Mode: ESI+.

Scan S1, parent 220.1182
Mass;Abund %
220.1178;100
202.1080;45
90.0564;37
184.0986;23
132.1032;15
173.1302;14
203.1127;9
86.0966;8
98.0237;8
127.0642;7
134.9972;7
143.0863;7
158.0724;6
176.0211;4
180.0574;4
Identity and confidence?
Likely formula C9H17NO5 ([M+H]+, ion C9H18NO5+). Eluted at 0.6 min.

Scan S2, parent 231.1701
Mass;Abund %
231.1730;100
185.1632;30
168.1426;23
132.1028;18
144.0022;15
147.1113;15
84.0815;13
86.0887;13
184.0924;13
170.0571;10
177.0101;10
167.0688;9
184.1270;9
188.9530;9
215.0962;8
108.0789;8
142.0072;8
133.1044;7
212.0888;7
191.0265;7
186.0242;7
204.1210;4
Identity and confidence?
Neutral losses: CH2O2 to 185.1632. Small ions: 147.1113 C6H15N2O2+, 84.0815 C5H10N+. Eluted at 0.8 min.

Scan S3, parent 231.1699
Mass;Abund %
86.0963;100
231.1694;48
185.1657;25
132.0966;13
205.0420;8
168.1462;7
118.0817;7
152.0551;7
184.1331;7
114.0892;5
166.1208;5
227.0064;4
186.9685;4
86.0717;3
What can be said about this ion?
Likely formula C11H22N2O3 ([M+H]+, ion C11H23N2O3+). Likely class: Carboxylic acids and derivatives. A better scan would help confirm this. (p = 0.92). Eluted at 0.9 min.
Structure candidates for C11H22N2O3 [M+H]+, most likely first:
0.23 Valylleucine, CC(C)CC(NC(=O)C(N)C(C)C)C(=O)O
0.15 ValylIsoleucine, CCC(C)C(NC(=O)C(N)C(C)C)C(=O)O
0.62 none of these
Fragment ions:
231.1694 = precursor
184.1331 = C10H18NO2+ (loss of CH5NO)
86.0963 = C5H12N+

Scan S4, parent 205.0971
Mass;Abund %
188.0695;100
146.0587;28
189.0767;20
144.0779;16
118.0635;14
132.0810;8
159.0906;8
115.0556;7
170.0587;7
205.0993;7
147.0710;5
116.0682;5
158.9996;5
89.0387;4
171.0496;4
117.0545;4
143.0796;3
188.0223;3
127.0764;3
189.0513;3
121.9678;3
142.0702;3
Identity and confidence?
Likely Tryptophan, NC(Cc1c[nH]c2ccccc12)C(=O)O (C11H12N2O2, [M+H]+). Likely class: Indoles and derivatives. (p = 0.82). Eluted at 0.9 min.
Structure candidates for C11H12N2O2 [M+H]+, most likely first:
0.82 Tryptophan, NC(Cc1c[nH]c2ccccc12)C(=O)O
0.18 none of these
Fragment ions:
189.0767 = C11H11NO2+•
188.0695 = C11H10NO2+ (loss of NH3)
170.0587 = C11H8NO+ (loss of H2O + NH3)
159.0906 = C10H11N2+ tryptophan immonium
146.0587 = C9H8NO+ (loss of C2H5NO)
132.0810 = C9H10N+ (piece *Cc1c[nH]c2ccccc12)

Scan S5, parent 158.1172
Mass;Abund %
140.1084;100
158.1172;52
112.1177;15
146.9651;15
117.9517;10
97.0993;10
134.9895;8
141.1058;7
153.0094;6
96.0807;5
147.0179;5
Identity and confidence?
Best ion formula, uncertain: C8H16NO2+. Eluted at 1.0 min.

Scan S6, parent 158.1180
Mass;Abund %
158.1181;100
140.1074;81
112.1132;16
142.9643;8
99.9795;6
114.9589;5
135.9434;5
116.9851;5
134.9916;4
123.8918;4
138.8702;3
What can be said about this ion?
Likely formula C8H15NO2 ([M+H]+, ion C8H16NO2+). (p = 0.82). Eluted at 1.0 min.
Structure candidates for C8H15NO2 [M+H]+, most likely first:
0.17 3-ethyl-3-hydroxy-1,4-dimethylpyrrolidin-2-one, CCC1(O)C(=O)N(C)CC1C
0.03 4-hydroxy-1,3,3,4-tetramethylpyrrolidin-2-one, CN1CC(C)(O)C(C)(C)C1=O
0.80 none of these
Fragment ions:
158.1181 = precursor
140.1074 = C8H14NO+ (loss of H2O)

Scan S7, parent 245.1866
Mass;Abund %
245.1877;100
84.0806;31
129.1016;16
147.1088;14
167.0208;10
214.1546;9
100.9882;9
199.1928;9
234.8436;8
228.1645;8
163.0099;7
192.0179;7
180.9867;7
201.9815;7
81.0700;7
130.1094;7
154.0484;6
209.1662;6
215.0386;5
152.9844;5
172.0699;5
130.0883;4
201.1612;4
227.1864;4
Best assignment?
Small ions: 84.0806 C5H10N+, 81.0700 C6H9+. Eluted at 1.4 min.

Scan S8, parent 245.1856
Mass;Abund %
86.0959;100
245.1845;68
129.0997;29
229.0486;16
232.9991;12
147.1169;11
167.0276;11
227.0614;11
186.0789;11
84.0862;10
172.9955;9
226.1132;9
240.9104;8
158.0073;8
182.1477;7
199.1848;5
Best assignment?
Likely formula C12H24N2O3 ([M+H]+, ion C12H25N2O3+). Likely class: Carboxylic acids and derivatives. (p = 0.86). Eluted at 1.6 min.
Structure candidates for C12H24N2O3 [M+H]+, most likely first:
0.13 Leucylleucine, CC(C)CC(N)C(=O)NC(CC(C)C)C(=O)O
0.08 H-Leu-Ile-OH, CCC(C)C(NC(=O)C(N)CC(C)C)C(=O)O
0.79 none of these
Fragment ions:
245.1845 = precursor
147.1169 = C11H15+ (loss of CH10N2O3)
86.0959 = C5H12N+

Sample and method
Organism: Homo sapiens
Mass spectrometer: maXis
This injection: method: reverse phase C18, ESI positive, maXis II; material: feces; clinical group: healthy; extract: methanol-water (1:1)
Dataset: twin study
MassIVE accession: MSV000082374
